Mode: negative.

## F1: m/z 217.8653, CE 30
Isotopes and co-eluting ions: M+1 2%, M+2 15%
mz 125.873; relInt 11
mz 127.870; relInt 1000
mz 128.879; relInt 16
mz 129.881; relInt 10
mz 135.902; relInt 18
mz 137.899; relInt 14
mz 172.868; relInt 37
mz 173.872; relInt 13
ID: Reads as inorganic or metal-containing ion. A better scan would help confirm this. Confidence 0.78. It comes off at 461 s.

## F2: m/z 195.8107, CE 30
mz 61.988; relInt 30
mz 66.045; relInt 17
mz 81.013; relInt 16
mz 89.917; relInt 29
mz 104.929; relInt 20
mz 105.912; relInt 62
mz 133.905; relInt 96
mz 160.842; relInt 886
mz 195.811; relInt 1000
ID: Reads as inorganic or metal-containing ion. Confidence 0.80. It comes off at 461 s.

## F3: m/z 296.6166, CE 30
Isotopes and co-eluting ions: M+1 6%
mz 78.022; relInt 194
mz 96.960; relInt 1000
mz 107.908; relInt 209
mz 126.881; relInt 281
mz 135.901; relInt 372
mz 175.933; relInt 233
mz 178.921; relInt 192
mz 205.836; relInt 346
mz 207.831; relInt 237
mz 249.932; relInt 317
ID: Reads as inorganic or metal-containing ion. Confidence 0.80. It comes off at 462 s.

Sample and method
Source: Mus musculus
Instrument: Thermo Orbitrap Exploris 120
Strain: C57BL/6J
Material: ileal contents
Time: 8 weeks
Dose: 24 mg/kg
Treatment: sodium fluoride (gavage)
Extract: 80% methanol-water
Dataset: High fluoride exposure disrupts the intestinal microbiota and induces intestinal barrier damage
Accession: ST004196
